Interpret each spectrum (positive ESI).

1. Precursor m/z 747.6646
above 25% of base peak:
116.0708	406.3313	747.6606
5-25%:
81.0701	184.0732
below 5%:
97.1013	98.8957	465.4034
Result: Low-mass fragments fit 116.0708 C5H10NO2+, 97.1013 C7H13+, 81.0701 C6H9+. Observed at 9.3 min.

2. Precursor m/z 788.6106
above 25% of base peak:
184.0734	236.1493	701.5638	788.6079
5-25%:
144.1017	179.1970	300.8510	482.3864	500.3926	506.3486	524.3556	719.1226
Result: Tentative composition C44H85NO8P+. The selected precursor is its M+2 isotope peak. Confidence 0.60. Observed at 9.3 min.

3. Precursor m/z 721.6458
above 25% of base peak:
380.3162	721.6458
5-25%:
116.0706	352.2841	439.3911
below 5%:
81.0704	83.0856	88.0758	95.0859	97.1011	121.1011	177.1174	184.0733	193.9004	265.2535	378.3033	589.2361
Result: Formula candidates: C44H85N2O5+ 0.53. Assuming C44H85N2O5+: assigned ions: 439.3911 C26H51N2O3+, 380.3162 C23H42NO3+, 352.2841 C21H38NO3+, 265.2535 C18H33O+, 121.1011 C9H13+, 116.0706 C5H10NO2+, 97.1011 C7H13+, 95.0859 C7H11+, 88.0758 C4H10NO+, 83.0856 C6H11+, 81.0704 C6H9+. Observed at 9.3 min.

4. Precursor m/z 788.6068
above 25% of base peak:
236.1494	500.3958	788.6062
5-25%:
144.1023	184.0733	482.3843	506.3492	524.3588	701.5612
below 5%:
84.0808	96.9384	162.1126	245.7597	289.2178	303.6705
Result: Tentative composition C44H85NO8P+. The selected precursor is its M+2 isotope peak. Confidence 0.67. Observed at 9.4 min.

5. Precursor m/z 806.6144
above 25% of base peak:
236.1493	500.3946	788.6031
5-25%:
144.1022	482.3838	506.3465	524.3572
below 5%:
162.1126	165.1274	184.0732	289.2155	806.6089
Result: Mass differences fit H2O to 788.6031. Low-mass fragments fit 144.1022 C7H14NO2+. Observed at 9.4 min.

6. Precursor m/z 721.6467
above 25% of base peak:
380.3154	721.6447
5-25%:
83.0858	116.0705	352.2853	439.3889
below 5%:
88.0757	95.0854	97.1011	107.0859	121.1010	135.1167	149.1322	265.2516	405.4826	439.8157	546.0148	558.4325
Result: Low-mass fragments fit 149.1322 C11H17+, 135.1167 C10H15+, 121.1010 C9H13+, 116.0705 C5H10NO2+, 107.0859 C8H11+, 97.1011 C7H13+, 95.0854 C7H11+, 88.0757 C4H10NO+, 83.0858 C6H11+. Formula candidates: C44H85N2O5+ 0.43. Observed at 9.4 min.

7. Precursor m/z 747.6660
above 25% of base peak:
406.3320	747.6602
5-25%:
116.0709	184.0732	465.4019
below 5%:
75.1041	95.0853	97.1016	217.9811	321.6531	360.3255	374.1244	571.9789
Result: Low-mass fragments fit 116.0709 C5H10NO2+, 97.1016 C7H13+, 95.0853 C7H11+. Observed at 9.4 min.

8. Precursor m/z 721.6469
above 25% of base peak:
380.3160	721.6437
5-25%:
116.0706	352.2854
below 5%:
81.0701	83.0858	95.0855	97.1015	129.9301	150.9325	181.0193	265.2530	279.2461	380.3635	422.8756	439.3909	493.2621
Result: Low-mass fragments fit 116.0706 C5H10NO2+, 97.1015 C7H13+, 95.0855 C7H11+, 83.0858 C6H11+, 81.0701 C6H9+. Formula candidates: C44H85N2O5+ 0.38. Observed at 9.5 min.

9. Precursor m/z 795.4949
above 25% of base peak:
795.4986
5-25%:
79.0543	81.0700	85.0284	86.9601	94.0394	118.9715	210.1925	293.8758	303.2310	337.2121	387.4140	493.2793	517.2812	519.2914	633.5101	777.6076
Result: Tentative composition C45H73NaO8P+. This ion alone may not settle the call. Observed at 9.5 min.

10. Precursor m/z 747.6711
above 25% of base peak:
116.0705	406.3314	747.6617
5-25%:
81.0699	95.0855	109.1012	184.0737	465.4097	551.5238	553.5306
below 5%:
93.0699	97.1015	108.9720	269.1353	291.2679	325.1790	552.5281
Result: Low-mass fragments fit 116.0705 C5H10NO2+, 109.1012 C8H13+, 97.1015 C7H13+, 95.0855 C7H11+, 93.0699 C7H9+, 81.0699 C6H9+. Observed at 9.5 min.

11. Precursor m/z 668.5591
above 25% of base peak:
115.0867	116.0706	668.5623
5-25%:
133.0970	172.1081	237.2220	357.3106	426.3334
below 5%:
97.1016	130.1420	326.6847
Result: Low-mass fragments fit 172.1081 C7H14N3O2+, 133.0970 C5H13N2O2+, 116.0706 C5H10NO2+, 115.0867 C5H11N2O+. Formula candidates: C38H74N3O6+ 0.08. Observed at 9.5 min.

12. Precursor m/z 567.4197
above 25% of base peak:
119.0856 [C9H11+]	133.0648 [C9H9O+]	203.1431 [C14H19O+]
5-25%:
93.0699 [C7H9+]	95.0856 [C7H11+]	105.0699 [C8H9+]	107.0855 [C8H11+]	121.1012 [C9H13+]	133.1011 [C10H13+]	139.1117 [C9H15O+]	145.1011 [C11H13+]	147.1168 [C11H15+]	157.1012 [C12H13+]	159.1169 [C12H15+]	171.1168 [C13H15+]	175.1480 [C13H19+]	185.1325 [C14H17+]	197.1323 [C15H17+]
Result: [M+H]+ of C40H54O2; a weak lead is 4'-hydroxyechinenone, CC(C=CC=C(C)C=CC1=C(C)C(=O)CCC1(C)C)=CC=CC=C(C)C=CC=C(C)C=CC1=C(C)C(O)CCC1(C)C or something close to it. Class: Prenol lipids. Confidence 0.51. Observed at 9.5 min.
Possible structures for C40H54O2 [M+H]+ (probability): 0.17 3'-Hydroxyechinenone, CC(C=CC=C(C)C=CC1=C(C)CC(O)CC1(C)C)=CC=CC=C(C)C=CC=C(C)C=CC1=C(C)C(=O)CCC1(C)C | 0.10 4'-hydroxyechinenone, CC(C=CC=C(C)C=CC1=C(C)C(=O)CCC1(C)C)=CC=CC=C(C)C=CC=C(C)C=CC1=C(C)C(O)CCC1(C)C | 0.04 CC(C=CC=C(C)C=CC1=C(C)C(=O)CCC1(C)C)=CC=CC=C(C)C=CC=C(C)C=CC1=C(C)CCC(O)C1(C)C | 0.69 something else

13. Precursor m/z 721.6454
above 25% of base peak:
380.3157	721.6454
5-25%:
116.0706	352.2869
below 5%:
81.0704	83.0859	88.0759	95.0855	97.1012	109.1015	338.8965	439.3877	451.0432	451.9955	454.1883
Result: Formula candidates: C44H85N2O5+ 0.65. Assuming C44H85N2O5+: fragment formulas: 439.3877 C26H51N2O3+, 380.3157 C23H42NO3+, 116.0706 C5H10NO2+, 109.1015 C8H13+, 97.1012 C7H13+, 95.0855 C7H11+, 88.0759 C4H10NO+, 83.0859 C6H11+, 81.0704 C6H9+. Observed at 9.5 min.

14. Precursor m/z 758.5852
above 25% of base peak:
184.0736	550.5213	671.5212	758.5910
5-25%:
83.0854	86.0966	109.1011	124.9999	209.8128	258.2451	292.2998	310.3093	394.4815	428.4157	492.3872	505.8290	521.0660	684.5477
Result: Low-mass fragments fit 109.1011 C8H13+, 86.0966 C5H12N+, 83.0854 C6H11+. Formula candidates: C46H81NO5P+ 0.18. Observed at 9.6 min.

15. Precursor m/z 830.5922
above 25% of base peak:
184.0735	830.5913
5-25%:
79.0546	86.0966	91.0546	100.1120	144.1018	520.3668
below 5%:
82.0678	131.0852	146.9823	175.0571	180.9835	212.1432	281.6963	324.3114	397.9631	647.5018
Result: Low-mass fragments fit 144.1018 C7H14NO2+, 131.0852 C10H11+, 100.1120 C6H14N+, 91.0546 C7H7+, 86.0966 C5H12N+, 79.0546 C6H7+. Observed at 9.6 min.

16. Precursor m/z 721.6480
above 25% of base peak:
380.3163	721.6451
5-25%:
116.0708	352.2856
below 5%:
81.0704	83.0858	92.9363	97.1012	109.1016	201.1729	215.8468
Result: Low-mass fragments fit 116.0708 C5H10NO2+, 109.1016 C8H13+, 97.1012 C7H13+, 83.0858 C6H11+, 81.0704 C6H9+. Formula candidates: C44H85N2O5+ 0.10. Observed at 9.6 min.

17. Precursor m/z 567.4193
above 25% of base peak:
105.0699 [C8H9+]	119.0855 [C9H11+]	133.0647 [C9H9O+]	145.1011 [C11H13+]	157.1012 [C12H13+]	203.1430 [C14H19O+]
5-25%:
81.0700 [C6H9+]	93.0699 [C7H9+]	95.0856 [C7H11+]	107.0855 [C8H11+]	121.1011 [C9H13+]	133.1011 [C10H13+]	139.1116 [C9H15O+]	147.1168 [C11H15+]	159.1168 [C12H15+]	171.1168 [C13H15+]	197.1324 [C15H17+]	209.1324 [C16H17+]
Result: [M+H]+ of C40H54O2; a weak lead is 4'-hydroxyechinenone, CC(C=CC=C(C)C=CC1=C(C)C(=O)CCC1(C)C)=CC=CC=C(C)C=CC=C(C)C=CC1=C(C)C(O)CCC1(C)C or something close to it. Class: Prenol lipids. Confidence 0.51. Observed at 9.6 min.
Possible structures for C40H54O2 [M+H]+ (probability): 0.17 3'-Hydroxyechinenone, CC(C=CC=C(C)C=CC1=C(C)CC(O)CC1(C)C)=CC=CC=C(C)C=CC=C(C)C=CC1=C(C)C(=O)CCC1(C)C | 0.10 4'-hydroxyechinenone, CC(C=CC=C(C)C=CC1=C(C)C(=O)CCC1(C)C)=CC=CC=C(C)C=CC=C(C)C=CC1=C(C)C(O)CCC1(C)C | 0.04 CC(C=CC=C(C)C=CC1=C(C)C(=O)CCC1(C)C)=CC=CC=C(C)C=CC=C(C)C=CC1=C(C)CCC(O)C1(C)C | 0.69 something else

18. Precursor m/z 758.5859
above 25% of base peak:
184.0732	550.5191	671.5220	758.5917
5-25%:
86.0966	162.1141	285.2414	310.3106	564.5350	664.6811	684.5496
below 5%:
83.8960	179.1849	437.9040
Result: Low-mass fragments fit 86.0966 C5H12N+. Formula candidates: C46H81NO5P+ 0.25. Observed at 9.7 min.

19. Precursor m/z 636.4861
above 25% of base peak:
124.0063 [C2H6NO3S+]	278.2842 [C19H36N+]	360.2570 [C19H38NO3S+]	378.2679 [C19H40NO4S+]	600.4680 [C34H66NO5S+ (2 H2O lost)]	618.4786 [C34H68NO6S+ (H2O lost)]
5-25%:
95.0856 [C7H11+]	121.1009 [C9H13+]	135.1169 [C10H15+]	150.0219 [C4H8NO3S+]	152.0380 [C4H10NO3S+]	154.0169 [C3H8NO4S+]	258.2425 [C15H32NO2+]	495.4430 [C31H59O4+ (C3H11NO3S lost)]	518.4895
below 5%:
272.0453
Result: Ion C34H70NO7S+, likely [M+H]+ of C34H69NO7S; structure open. Confidence 0.77. Observed at 9.7 min.

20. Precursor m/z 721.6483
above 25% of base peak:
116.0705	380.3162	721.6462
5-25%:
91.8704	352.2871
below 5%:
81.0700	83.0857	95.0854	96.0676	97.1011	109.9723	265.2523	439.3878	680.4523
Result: Low-mass fragments fit 116.0705 C5H10NO2+, 97.1011 C7H13+, 95.0854 C7H11+, 83.0857 C6H11+, 81.0700 C6H9+. Observed at 9.7 min.

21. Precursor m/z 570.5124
above 25% of base peak:
278.2481 [C18H32NO+]	296.2584 [C18H34NO2+]	534.4860 [C34H64NO3+ (2 H2O lost)]	552.5012 [C34H66NO4+ (H2O lost)]
5-25%:
81.0698 [C6H9+]	83.0855 [C6H11+]	84.0444 [C4H6NO+]	93.0699 [C7H9+]	95.0854 [C7H11+]	98.0602 [C5H8NO+]	102.0551 [C4H8NO2+]	110.0602 [C6H8NO+]	114.0549 [C5H8NO2+]	121.1015 [C9H13+]	131.0860 [C10H11+]	133.0650 [C9H9O+]	314.2684 [C18H36NO3+]	324.2896 [C20H38NO2+]
Result: Tentatively the lipid Cer 34:1;O4 (C34H67NO5, [M+H]+). Confidence 0.81. Observed at 9.7 min.

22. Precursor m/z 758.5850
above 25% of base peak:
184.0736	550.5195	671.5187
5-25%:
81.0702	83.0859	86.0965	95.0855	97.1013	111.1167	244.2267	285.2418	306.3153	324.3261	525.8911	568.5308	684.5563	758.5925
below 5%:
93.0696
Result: Low-mass fragments fit 111.1167 C8H15+, 97.1013 C7H13+, 95.0855 C7H11+, 86.0965 C5H12N+, 83.0859 C6H11+, 81.0702 C6H9+. Formula candidates: C46H81NO5P+ 0.22. Observed at 9.7 min.

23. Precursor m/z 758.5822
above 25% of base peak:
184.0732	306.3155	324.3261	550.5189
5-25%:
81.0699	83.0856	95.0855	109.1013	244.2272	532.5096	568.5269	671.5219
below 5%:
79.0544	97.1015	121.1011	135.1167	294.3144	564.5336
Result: Low-mass fragments fit 109.1013 C8H13+, 95.0855 C7H11+, 83.0856 C6H11+, 81.0699 C6H9+. Observed at 9.8 min.

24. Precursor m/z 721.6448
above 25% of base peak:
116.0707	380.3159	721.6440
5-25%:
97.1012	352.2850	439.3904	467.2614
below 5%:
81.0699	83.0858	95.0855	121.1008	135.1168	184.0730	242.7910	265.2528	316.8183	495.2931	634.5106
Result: Low-mass fragments fit 135.1168 C10H15+, 121.1008 C9H13+, 116.0707 C5H10NO2+, 97.1012 C7H13+, 95.0855 C7H11+, 83.0858 C6H11+, 81.0699 C6H9+. Formula candidates: C44H85N2O5+ 0.32. Observed at 9.8 min.

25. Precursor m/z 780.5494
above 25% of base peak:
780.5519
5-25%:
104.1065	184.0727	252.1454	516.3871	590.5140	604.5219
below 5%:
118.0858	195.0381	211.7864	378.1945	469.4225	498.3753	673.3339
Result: Low-mass fragments fit 118.0858 C5H12NO2+, 104.1065 C5H14NO+. Observed at 9.8 min.

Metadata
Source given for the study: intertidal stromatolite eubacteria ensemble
Instrument: Q Exactive
Preparation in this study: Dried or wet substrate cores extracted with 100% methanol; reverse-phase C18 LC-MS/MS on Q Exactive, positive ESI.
Extract: methanol (100%)
Core depth: top
Setting: Middle of pool
Material: stromatolite substrate core
Time: day 1
Method: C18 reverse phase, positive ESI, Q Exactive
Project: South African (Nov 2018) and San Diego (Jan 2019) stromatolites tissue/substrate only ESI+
